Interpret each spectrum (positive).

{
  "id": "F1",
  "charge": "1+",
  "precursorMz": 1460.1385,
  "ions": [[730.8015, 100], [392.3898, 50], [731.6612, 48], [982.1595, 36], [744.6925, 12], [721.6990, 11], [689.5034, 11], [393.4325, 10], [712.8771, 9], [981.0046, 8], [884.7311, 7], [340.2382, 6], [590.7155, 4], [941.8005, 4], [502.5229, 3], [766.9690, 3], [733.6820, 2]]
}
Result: Best ion formula, uncertain: C82H161N2O14P2+. Another ion of the same compound would help confirm this. Much of the strong signal is not assigned to this ion. tR 3652 s.

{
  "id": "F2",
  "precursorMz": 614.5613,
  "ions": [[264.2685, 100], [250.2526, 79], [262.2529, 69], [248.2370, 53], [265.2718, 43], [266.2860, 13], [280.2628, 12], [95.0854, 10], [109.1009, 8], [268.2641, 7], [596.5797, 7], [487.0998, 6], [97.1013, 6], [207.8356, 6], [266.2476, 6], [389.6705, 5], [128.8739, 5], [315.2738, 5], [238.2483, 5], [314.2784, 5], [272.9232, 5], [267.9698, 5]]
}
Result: Candidate ion formulas, none certain: C37H77NO3P+, score 0.11. Low-mass fragments fit 109.1009 C8H13+, 97.1013 C7H13+, 95.0854 C7H11+. tR 3665 s.

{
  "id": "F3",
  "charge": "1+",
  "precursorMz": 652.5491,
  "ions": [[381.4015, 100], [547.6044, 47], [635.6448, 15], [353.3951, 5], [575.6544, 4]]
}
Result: The ion is C39H74NO6+. A better scan would help confirm this. tR 3663 s.

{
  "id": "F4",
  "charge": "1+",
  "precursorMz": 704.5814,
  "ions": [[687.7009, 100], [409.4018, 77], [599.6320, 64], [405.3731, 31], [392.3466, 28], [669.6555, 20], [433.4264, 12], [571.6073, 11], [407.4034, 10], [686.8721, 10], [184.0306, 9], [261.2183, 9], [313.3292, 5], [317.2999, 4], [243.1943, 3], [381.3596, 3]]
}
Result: Best ion formula, uncertain: C43H78NO6+. A better scan would help confirm this. Much of the strong signal is not assigned to this ion. tR 3744 s.

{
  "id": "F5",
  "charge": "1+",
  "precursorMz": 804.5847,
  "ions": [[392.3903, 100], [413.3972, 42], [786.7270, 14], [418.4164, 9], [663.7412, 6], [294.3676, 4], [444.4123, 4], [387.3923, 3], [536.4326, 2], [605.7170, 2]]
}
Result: The ion is C47H83NO7P+. A better scan would help confirm this. tR 3579 s.

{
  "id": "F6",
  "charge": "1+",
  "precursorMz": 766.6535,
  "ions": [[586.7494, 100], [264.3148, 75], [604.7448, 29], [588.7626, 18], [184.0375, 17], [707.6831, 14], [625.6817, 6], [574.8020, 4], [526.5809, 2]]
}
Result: The ion is C46H88NO7+. A better scan would help confirm this. Much of the strong signal is not assigned to this ion. tR 3670 s.

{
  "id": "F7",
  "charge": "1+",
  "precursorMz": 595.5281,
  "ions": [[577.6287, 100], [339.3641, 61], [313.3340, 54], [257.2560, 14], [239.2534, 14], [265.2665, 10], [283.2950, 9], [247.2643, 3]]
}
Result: The ion is C37H71O5+. A better scan would help confirm this. Much of the strong signal is not assigned to this ion. tR 3675 s.

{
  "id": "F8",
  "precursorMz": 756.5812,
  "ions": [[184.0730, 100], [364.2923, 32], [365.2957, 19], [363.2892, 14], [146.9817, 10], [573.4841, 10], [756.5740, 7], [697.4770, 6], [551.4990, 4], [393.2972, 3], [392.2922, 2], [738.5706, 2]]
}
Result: Best ion formula, uncertain: C43H81NO7P+. The selected precursor is its M+2 isotope peak. (p = 0.53). tR 3571 s.

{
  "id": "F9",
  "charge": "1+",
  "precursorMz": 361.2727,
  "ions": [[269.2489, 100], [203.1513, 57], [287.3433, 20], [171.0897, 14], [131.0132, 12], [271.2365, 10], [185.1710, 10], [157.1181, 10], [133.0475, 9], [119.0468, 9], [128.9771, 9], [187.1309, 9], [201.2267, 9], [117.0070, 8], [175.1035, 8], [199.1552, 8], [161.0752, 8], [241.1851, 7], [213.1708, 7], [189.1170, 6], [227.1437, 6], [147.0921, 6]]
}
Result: Best ion formula, uncertain: C23H37O3+. tR 3672 s.

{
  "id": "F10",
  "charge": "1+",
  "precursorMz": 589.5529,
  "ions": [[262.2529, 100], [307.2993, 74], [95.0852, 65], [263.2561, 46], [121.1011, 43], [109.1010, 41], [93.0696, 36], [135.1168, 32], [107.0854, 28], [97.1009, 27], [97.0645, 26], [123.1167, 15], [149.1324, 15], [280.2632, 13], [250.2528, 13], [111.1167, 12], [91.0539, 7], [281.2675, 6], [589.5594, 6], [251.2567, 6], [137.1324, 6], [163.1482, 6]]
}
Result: Fragments: 307.2993 C21H39O+, 95.0852 C7H11+. Ion C39H73O3+, likely [M+H]+ of C39H72O3; structure open. (p = 0.94). tR 3648 s.
Possible structures for C39H72O3 [M+H]+ (probability): 0.10 CCCCCCCCC=CCCCCCCCC(=O)CCCOC(=O)CCCCCCCC=CCCCCCCCC (in silico) | 0.03 CCCCCCCCC=CCCCCCCCC(=O)CC(C)OC(=O)CCCCCCCC=CCCCCCCCC (in silico) | 0.87 none of these

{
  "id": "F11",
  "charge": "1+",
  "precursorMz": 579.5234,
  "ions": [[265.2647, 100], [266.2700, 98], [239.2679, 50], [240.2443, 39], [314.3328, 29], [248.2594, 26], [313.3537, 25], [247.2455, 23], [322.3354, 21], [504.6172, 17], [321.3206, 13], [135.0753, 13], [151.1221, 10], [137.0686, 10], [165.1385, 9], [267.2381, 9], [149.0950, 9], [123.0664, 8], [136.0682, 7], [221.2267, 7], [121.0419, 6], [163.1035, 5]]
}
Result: Low-mass fragments fit 165.1385 C10H17N2+, 151.1221 C9H15N2+, 123.0664 C5H7N4+. tR 3674 s.

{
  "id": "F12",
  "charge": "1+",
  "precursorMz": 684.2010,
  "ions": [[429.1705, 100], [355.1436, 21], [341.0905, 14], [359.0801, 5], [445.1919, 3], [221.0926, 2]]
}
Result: Likely siloxane background ion. A better scan would help confirm this. (p = 0.93). tR 3670 s.

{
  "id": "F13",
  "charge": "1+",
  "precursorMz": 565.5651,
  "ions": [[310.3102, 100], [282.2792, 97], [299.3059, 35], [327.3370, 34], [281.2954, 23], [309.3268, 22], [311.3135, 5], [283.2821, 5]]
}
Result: Main product ions: 327.3370 C20H43N2O+, 310.3102 C20H40NO+, 309.3268 C20H41N2+, 299.3059 C18H39N2O+, 282.2792 C18H36NO+, 281.2954 C18H37N2+. [M+H]+ of C36H72N2O2; probably N-[2-(hexadecanoylamino)ethyl]octadecanamide, CCCCCCCCCCCCCCCCCC(=O)NCCNC(=O)CCCCCCCCCCCCCCC or a near isomer. Likely class: Fatty Acyls. (p = 0.73). tR 3604 s.
Possible structures for C36H72N2O2 [M+H]+ (probability): 0.73 N-[2-(hexadecanoylamino)ethyl]octadecanamide, CCCCCCCCCCCCCCCCCC(=O)NCCNC(=O)CCCCCCCCCCCCCCC | 0.27 none of these

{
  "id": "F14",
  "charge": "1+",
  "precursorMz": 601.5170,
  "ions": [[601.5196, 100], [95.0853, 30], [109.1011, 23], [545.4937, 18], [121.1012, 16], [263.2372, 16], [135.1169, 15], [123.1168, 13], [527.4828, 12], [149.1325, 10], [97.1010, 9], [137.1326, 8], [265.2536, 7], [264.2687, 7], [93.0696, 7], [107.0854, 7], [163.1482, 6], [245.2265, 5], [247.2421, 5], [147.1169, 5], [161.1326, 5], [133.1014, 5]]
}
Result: Fragments: 545.4937 C36H65O3+, 263.2372 C18H31O+, 135.1169 C10H15+, 121.1012 C9H13+, 109.1011 C8H13+, 95.0853 C7H11+. Ion C39H69O4+, likely [M+H-H2O]+ of C39H70O5; structure open. (p = 0.85). tR 3574 s.

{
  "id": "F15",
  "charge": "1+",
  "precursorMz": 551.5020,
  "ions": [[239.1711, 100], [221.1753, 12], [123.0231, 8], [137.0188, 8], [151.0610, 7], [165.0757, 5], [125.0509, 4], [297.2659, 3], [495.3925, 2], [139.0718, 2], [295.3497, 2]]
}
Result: The ion is C35H67O4+. A better scan would help confirm this. Much of the strong signal is not assigned to this ion. tR 3647 s.

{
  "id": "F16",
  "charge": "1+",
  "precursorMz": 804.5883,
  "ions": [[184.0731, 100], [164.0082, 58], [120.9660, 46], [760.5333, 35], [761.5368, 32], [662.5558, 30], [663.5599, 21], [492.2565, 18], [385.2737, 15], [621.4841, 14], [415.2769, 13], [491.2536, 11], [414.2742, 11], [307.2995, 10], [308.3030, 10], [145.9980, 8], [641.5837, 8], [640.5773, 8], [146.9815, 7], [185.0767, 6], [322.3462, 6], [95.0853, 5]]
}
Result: The ion is C47H83NO7P+. Likely class: Glycerophospholipids. A better scan would help confirm this. (p = 0.93). tR 3643 s.

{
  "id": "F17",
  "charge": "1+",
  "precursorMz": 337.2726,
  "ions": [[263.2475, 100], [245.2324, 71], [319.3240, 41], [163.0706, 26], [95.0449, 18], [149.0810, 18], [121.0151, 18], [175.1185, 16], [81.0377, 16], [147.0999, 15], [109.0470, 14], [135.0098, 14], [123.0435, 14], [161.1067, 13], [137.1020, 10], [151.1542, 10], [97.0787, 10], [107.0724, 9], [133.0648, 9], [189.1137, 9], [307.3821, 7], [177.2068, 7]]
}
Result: The ion is C21H37O3+. A better scan would help confirm this. Much of the strong signal is not assigned to this ion. tR 3716 s.

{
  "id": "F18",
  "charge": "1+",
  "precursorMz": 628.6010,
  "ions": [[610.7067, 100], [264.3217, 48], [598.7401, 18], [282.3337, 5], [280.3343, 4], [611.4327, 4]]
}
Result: The ion is C42H78NO2+. A better scan would help confirm this. Much of the strong signal is not assigned to this ion. tR 3715 s.

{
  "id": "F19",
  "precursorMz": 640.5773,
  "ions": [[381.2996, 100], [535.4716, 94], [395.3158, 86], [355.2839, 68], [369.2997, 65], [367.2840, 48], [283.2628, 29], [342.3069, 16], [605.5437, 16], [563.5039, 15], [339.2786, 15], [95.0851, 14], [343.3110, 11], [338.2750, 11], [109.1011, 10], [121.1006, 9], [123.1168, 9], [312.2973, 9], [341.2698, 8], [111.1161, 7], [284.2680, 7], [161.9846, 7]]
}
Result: Low-mass fragments fit 123.1168 C9H15+, 121.1006 C9H13+, 111.1161 C8H15+, 109.1011 C8H13+, 95.0851 C7H11+. tR 3713 s.

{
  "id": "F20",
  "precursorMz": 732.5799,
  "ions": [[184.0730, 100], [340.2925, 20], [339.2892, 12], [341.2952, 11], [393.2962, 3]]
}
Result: Best ion formula, uncertain: C41H81NO7P+. The selected precursor is its M+2 isotope peak. (p = 0.60). tR 3647 s.

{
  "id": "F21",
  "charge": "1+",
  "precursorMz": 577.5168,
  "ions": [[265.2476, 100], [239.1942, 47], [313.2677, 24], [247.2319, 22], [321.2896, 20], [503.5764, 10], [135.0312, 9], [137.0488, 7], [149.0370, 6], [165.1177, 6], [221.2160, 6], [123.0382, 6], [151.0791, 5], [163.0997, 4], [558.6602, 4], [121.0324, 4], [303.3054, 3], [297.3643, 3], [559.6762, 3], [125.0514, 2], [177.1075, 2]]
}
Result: The ion is C37H69O4+. A better scan would help confirm this. Much of the strong signal is not assigned to this ion. tR 3661 s.

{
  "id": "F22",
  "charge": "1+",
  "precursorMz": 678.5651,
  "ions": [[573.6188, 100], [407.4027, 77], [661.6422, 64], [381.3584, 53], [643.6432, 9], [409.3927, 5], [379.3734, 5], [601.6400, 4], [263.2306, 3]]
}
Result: The ion is C41H76NO6+. A better scan would help confirm this. Much of the strong signal is not assigned to this ion. tR 3698 s.

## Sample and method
Organism: Papio anubis
Instrument: LTQ Orbitrap Velos (Thermo Scientific)
Material: fetal cardiac tissue
Dataset: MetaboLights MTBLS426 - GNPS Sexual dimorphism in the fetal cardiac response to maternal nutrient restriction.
